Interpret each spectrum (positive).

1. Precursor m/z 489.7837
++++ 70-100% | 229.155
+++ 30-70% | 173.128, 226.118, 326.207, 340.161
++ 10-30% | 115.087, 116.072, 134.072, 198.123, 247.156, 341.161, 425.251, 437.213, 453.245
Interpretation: Low-mass fragments fit 116.072 C5H10NO2+, 115.087 C5H11N2O+. RT 3.8 min.

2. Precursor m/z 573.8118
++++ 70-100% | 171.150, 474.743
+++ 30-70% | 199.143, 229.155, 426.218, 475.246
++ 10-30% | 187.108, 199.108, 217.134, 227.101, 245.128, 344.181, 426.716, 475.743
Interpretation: Unassigned. RT 4.1 min.

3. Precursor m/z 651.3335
++++ 70-100% | 229.155 [C11H21N2O3+]
+++ 30-70% | 212.102 [C9H14N3O3+]
++ 10-30% | 309.146, 440.248
+ 0-10% | 116.072 [C5H10NO2+], 167.082 [C8H11N2O2+], 183.148 [C10H19N2O+], 184.106, 195.076 [C9H11N2O3+], 211.143 [C11H19N2O2+], 213.107, 230.157, 244.128, 423.225
Interpretation: Ion C30H47N6O10+, likely [M+H]+ of C30H46N6O10; structure open. This scan alone may not settle the call. (p = 0.87). RT 4.0 min.

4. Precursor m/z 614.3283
++++ 70-100% | 261.134
+++ 30-70% | 183.149 [C10H19N2O+], 211.143 [C11H19N2O2+], 289.129
++ 10-30% | 229.155 [C11H21N2O3+], 262.137, 290.131, 326.206
+ 0-10% | 116.070 [C5H10NO2+], 176.045 [C8H6N3O2+], 194.057 [C8H8N3O3+], 212.146, 263.138, 386.180
Interpretation: Ion formula probably C30H44N7O7+. (p = 0.57). RT 4.5 min.

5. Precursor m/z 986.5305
++++ 70-100% | 480.280, 986.532 [C51H72N9O11+ precursor]
+++ 30-70% | 365.218, 481.283
++ 10-30% | 217.133 [C13H17N2O+], 245.127, 263.139, 337.223, 360.192, 609.339, 724.400, 725.403
+ 0-10% | 366.220, 871.470
Interpretation: [M+H]+ of C51H71N9O11; a weak lead is CCC(C)C(NC(=O)C1CCCN1C(=O)CNC(=O)C1CCCN1C(=O)C(Cc1ccccc1)NC(=O)C1CCCN1C(=O)C(Cc1ccc(O)cc1)NC(=O)C(N)C(C)C)C(=O)N1CCCC1C(=O)O or something close to it. Likely class: Carboxylic acids and derivatives. (p = 0.53). RT 4.2 min.
Candidates for C51H71N9O11 [M+H]+, with the chance of each: CCC(C)C(NC(=O)C1CCCN1C(=O)CNC(=O)C1CCCN1C(=O)C(Cc1ccccc1)NC(=O)C1CCCN1C(=O)C(Cc1ccc(O)cc1)NC(=O)C(N)C(C)C)C(=O)N1CCCC1C(=O)O 0.53; CC(C)CC(NC(=O)C1CCCN1C(=O)CNC(=O)C1CCCN1C(=O)C(Cc1ccccc1)NC(=O)C1CCCN1C(=O)C(Cc1ccc(O)cc1)NC(=O)C(N)C(C)C)C(=O)N1CCCC1C(=O)O (in silico) 0.03; not listed 0.44

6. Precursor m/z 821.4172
++++ 70-100% | 821.416 [C41H57N8O10+ precursor]
+++ 30-70% | 337.220, 793.421 [C40H57N8O9+ (loss of CO)]
++ 10-30% | 155.083 [C7H11N2O2+], 183.149 [C10H19N2O+], 211.145 [C11H19N2O2+], 229.153, 252.133, 326.206, 365.218, 429.207, 457.205, 577.297, 794.427
Interpretation: Ion C41H57N8O10+, likely [M+H]+ of C41H56N8O10; structure open. (p = 0.78). RT 4.5 min.

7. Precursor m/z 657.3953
++++ 70-100% | 360.192
+++ 30-70% | 263.139 [C14H19N2O3+]
++ 10-30% | 199.144 [C10H19N2O2+], 361.195
+ 0-10% | 126.055, 169.132, 171.149 [C9H19N2O+], 183.149, 195.112 [C10H15N2O2+], 197.128 [C10H17N2O2+], 229.155 [C11H21N2O3+], 264.141, 362.197, 459.258
Interpretation: Likely CC(C)C(N)C(=O)NC(C(=O)NC(C(=O)N1CCCC1C(=O)N1CCCC1C(=O)NC(Cc1ccccc1)C(=O)O)C(C)C)C(C)C or a close isomer (C34H52N6O7, [M+H]+). Likely class: Polypeptides. (p = 0.71). RT 3.8 min.
Candidates for C34H52N6O7 [M+H]+, with the chance of each: CC(C)C(N)C(=O)NC(C(=O)NC(C(=O)N1CCCC1C(=O)N1CCCC1C(=O)NC(Cc1ccccc1)C(=O)O)C(C)C)C(C)C 0.71; not listed 0.29

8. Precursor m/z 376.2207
++++ 70-100% | 174.128 [C12H16N+]
+++ 30-70% | 106.065 [C7H8N+], 130.065 [C9H8N+], 263.138 [C14H19N2O3+ (loss of C6H11NO)]
++ 10-30% | 118.066 [C8H8N+], 144.081 [C10H10N+], 175.129, 217.133 [C13H17N2O+ (loss of C7H13NO3)], 227.117 [C14H15N2O+ (loss of C6H15NO3)], 231.149 [C14H19N2O+ (loss of C6H11NO3)], 290.139 [C16H20NO4+ (loss of C4H10N2)]
+ 0-10% | 91.055 [C7H7+], 160.112 [C11H14N+], 259.145 [C15H19N2O2+ (loss of C5H11NO2)]
Interpretation: Ion formula probably C20H30N3O4+. This scan alone may not settle the call. (p = 0.86). RT 4.2 min.

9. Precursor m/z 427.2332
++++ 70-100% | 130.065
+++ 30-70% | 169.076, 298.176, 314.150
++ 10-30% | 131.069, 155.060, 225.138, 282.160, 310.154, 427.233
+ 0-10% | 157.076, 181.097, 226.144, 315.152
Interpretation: Ranked ion formulas (unconfirmed): C23H31N4O4+, score 0.20. RT 3.9 min.

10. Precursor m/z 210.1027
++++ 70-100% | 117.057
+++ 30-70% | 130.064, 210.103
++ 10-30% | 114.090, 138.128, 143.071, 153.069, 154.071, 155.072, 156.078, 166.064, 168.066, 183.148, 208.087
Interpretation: Ranked ion formulas (unconfirmed): C13H12N3+, score 0.74. If right, neutral C13H11N3, [M+H]+. If C13H12N3+: fragment formulas: 166.064 C12H8N+, 153.069 C12H9+, 130.064 C9H8N+. RT 4.3 min.

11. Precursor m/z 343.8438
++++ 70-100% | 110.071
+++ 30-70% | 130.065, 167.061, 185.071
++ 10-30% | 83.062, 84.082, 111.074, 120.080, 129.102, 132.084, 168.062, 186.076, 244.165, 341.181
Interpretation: Low-mass fragments fit 84.082 C5H10N+, 83.062 C4H7N2+. Often a marker: 84.082 (lysine or pipecolate immonium); isomers are possible. RT 4.2 min.

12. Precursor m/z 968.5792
++++ 70-100% | 473.275
+++ 30-70% | 397.243, 496.311
++ 10-30% | 255.111, 474.278, 968.578 [C49H78N9O11+ precursor]
+ 0-10% | 169.133 [C9H17N2O+], 197.127, 229.154, 296.196, 298.174, 379.233, 395.264, 398.247
Interpretation: Ion C49H78N9O11+, likely [M+H]+ of C49H77N9O11; structure open. Likely class: Polypeptides. (p = 0.89). RT 4.4 min.
Candidates for C49H77N9O11 [M+H]+, with the chance of each: CC(C)CC(NC(=O)C(Cc1ccccc1)NC(=O)C1CCCN1C(=O)C1CCCN1C(=O)C(NC(=O)C(NC(=O)C(NC(=O)C1CCCN1C(=O)C(N)C(C)O)C(C)C)C(C)C)C(C)C)C(=O)O 0.38; not listed 0.62

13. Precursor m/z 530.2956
++++ 70-100% | 229.154 [C11H21N2O3+]
+++ 30-70% | 155.081 [C7H11N2O2+]
++ 10-30% | 120.081 [C8H10N+], 127.087 [C6H11N2O+], 183.149 [C10H19N2O+], 186.125, 230.158, 233.128 [C13H17N2O2+], 284.126
+ 0-10% | 110.072 [C5H8N3+], 128.089, 132.102 [C6H14NO2+], 219.134 [C9H19N2O4+], 397.207
Interpretation: [M+H]+ of C27H39N5O6; a weak lead is CCC(C)C(NC(=O)C1CCCN1C(=O)C(Cc1ccccc1)NC(=O)C1CCCN1C(=O)CN)C(=O)O or something close to it. Likely class: Polypeptides. (p = 0.51). RT 3.8 min.
Candidates for C27H39N5O6 [M+H]+, with the chance of each: CCC(C)C(NC(=O)C1CCCN1C(=O)C(Cc1ccccc1)NC(=O)C1CCCN1C(=O)CN)C(=O)O 0.29; CC(C)CC(NC(=O)C1CCCN1C(=O)C(Cc1ccccc1)NC(=O)C1CCCN1C(=O)CN)C(=O)O 0.17; not listed 0.54

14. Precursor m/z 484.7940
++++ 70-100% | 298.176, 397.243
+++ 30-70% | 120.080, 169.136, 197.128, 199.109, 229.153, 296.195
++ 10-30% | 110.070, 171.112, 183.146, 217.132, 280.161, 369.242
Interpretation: No confident match or formula. RT 4.4 min.

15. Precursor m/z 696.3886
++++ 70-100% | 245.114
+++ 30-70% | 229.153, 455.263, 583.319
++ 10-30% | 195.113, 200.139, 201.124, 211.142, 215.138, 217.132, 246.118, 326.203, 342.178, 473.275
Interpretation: Not annotated. RT 4.5 min.

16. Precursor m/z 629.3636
++++ 70-100% | 183.149 [C10H19N2O+], 328.222
+++ 30-70% | 155.082 [C7H11N2O2+], 211.144 [C11H19N2O2+], 229.155 [C11H21N2O3+]
++ 10-30% | 127.087 [C6H11N2O+], 184.153, 217.133 [C13H17N2O+], 231.171 [C11H23N2O3+], 245.125 [C9H17N4O4+], 274.155 [C15H20N3O2+], 284.138, 302.149, 329.225
Interpretation: [M+H]+ of C32H48N6O7; a weak lead is CCC(C)C(NC(=O)C1CCCN1C(=O)C(Cc1ccccc1)NC(=O)C1CCCN1C(=O)CN)C(=O)NC(C(=O)O)C(C)C or something close to it. Likely class: Polypeptides. (p = 0.52). RT 3.9 min.
Candidates for C32H48N6O7 [M+H]+, with the chance of each: CCC(C)C(NC(=O)C1CCCN1C(=O)C(Cc1ccccc1)NC(=O)C1CCCN1C(=O)CN)C(=O)NC(C(=O)O)C(C)C 0.42; CC(C)CC(NC(=O)C1CCCN1C(=O)C(Cc1ccccc1)NC(=O)C1CCCN1C(=O)CN)C(=O)NC(C(=O)O)C(C)C (in silico) 0.07; not listed 0.51

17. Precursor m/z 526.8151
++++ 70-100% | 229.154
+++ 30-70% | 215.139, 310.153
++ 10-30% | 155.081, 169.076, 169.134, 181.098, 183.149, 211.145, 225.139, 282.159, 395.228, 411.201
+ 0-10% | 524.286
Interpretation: Not annotated. RT 3.9 min.

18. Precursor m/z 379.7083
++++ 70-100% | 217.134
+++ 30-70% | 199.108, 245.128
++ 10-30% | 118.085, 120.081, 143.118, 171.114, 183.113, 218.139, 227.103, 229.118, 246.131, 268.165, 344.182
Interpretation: Low-mass fragments fit 118.085 C5H12NO2+. RT 3.7 min.

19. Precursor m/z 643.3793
++++ 70-100% | 183.149 [C10H19N2O+], 342.237
+++ 30-70% | 155.081 [C7H11N2O2+], 211.144 [C11H19N2O2+]
++ 10-30% | 120.080 [C8H10N+], 127.088 [C6H11N2O+], 217.133 [C13H17N2O+], 229.155 [C11H21N2O3+], 245.125 [C9H17N4O4+], 245.185 [C12H25N2O3+], 284.138, 343.241, 399.201, 643.378 [C33H51N6O7+ precursor]
Interpretation: [M+H]+ of C33H50N6O7; a weak lead is CCC(C)C(NC(=O)C1CCCN1C(=O)C(Cc1ccccc1)NC(=O)C1CCCN1C(=O)CN)C(=O)NC(CC(C)C)C(=O)O or something close to it. Likely class: Polypeptides. (p = 0.51). RT 4.2 min.
Candidates for C33H50N6O7 [M+H]+, with the chance of each: CCC(C)C(NC(=O)C(NC(=O)C1CCCN1C(=O)C(Cc1ccccc1)NC(=O)C1CCCN1C(=O)CN)C(C)CC)C(=O)O 0.09; CCC(C)C(NC(=O)C1CCCN1C(=O)C(Cc1ccccc1)NC(=O)C1CCCN1C(=O)CN)C(=O)NC(CC(C)C)C(=O)O 0.03; not listed 0.88

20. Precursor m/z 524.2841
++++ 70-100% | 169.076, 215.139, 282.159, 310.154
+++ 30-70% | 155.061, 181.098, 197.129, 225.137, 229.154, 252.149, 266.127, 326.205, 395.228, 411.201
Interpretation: No confident match or formula. RT 4.0 min.

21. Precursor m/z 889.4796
++++ 70-100% | 383.229
+++ 30-70% | 229.155, 627.349
++ 10-30% | 245.127, 286.176, 384.232, 628.352, 889.481 [C46H65N8O10+ precursor]
+ 0-10% | 155.082 [C7H11N2O2+], 217.134 [C13H17N2O+], 235.145 [C13H19N2O2+], 263.139, 360.191, 399.202
Interpretation: [M+H]+ of C46H64N8O10; a weak lead is CCC(C)C(NC(=O)C1CCCN1C(=O)CNC(=O)C1CCCN1C(=O)C(Cc1ccccc1)NC(=O)C1CCCN1C(=O)C(Cc1ccc(O)cc1)NC(=O)C(N)C(C)C)C(=O)O or something close to it. Likely class: Carboxylic acids and derivatives. (p = 0.51). RT 4.1 min.
Candidates for C46H64N8O10 [M+H]+, with the chance of each: CCC(C)C(NC(=O)C1CCCN1C(=O)CNC(=O)C1CCCN1C(=O)C(Cc1ccccc1)NC(=O)C1CCCN1C(=O)C(Cc1ccc(O)cc1)NC(=O)C(N)C(C)C)C(=O)O 0.38; not listed 0.62

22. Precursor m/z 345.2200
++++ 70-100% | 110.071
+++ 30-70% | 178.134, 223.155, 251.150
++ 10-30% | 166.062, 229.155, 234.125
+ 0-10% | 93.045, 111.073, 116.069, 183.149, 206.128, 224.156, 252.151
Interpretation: Reads as magnesium adduct ion (MgC13H34N2O5Na+). (p = 0.51). RT 3.8 min.

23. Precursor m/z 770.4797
++++ 70-100% | 473.277
++ 10-30% | 376.222, 474.279
+ 0-10% | 171.149, 197.128, 199.144 [C10H19N2O2+], 217.134, 245.129 [C14H17N2O2+], 279.170 [C15H23N2O3+], 342.181, 360.191, 475.281, 572.343, 770.480 [C40H64N7O8+ precursor]
Interpretation: Ion C40H64N7O8+, likely [M+H]+ of C40H63N7O8; structure open. This scan alone may not settle the call. (p = 0.81). RT 4.3 min.
Candidates for C40H63N7O8 [M+H]+, with the chance of each: CC(C)CC(NC(=O)C(Cc1ccccc1)NC(=O)C1CCCN1C(=O)C1CCCN1C(=O)C(NC(=O)C(NC(=O)C(N)C(C)C)C(C)C)C(C)C)C(=O)O (in silico) 0.13; not listed 0.87

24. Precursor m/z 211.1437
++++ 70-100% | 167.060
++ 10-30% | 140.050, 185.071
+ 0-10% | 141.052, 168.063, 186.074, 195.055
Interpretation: Composition C11H19N2O2+; not identified further. Much of the strong signal is not assigned to this ion. RT 4.5 min.

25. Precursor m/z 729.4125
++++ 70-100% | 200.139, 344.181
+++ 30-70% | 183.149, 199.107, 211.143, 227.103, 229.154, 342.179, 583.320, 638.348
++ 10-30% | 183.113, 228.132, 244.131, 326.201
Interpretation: Mass differences fit C3H9NO2 to 638.348. RT 4.6 min.

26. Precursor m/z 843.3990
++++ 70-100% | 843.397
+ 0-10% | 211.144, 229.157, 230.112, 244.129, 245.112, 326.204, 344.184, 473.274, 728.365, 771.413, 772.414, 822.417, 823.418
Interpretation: Ion C41H56N8NaO10+, likely [M+Na]+ of C41H56N8O10; structure open. This ion alone may not settle the call. (p = 0.71). RT 4.5 min.

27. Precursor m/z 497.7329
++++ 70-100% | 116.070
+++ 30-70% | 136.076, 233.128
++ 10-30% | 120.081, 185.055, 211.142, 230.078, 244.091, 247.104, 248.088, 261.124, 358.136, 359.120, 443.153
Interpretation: Low-mass fragments fit 116.070 C5H10NO2+. RT 3.8 min.

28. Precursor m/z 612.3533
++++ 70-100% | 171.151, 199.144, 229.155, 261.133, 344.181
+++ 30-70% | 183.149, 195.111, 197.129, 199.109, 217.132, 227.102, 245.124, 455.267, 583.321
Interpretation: No annotation. RT 4.3 min.

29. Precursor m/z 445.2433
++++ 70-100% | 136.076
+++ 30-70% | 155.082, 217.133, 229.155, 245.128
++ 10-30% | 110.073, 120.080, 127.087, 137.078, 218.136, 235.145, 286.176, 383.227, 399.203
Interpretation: Mass differences fit C2H6O to 399.203. RT 4.1 min.

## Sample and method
Source given for the study: environmental samples
Acquired on: maXis
Study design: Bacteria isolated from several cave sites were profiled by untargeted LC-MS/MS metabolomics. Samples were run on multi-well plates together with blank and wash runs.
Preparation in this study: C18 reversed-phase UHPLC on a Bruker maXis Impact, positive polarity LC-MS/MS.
Sample metadata: material: bacterial isolate; setting: cave
Project: Cave Bacteria Metabolic Profiling
Repository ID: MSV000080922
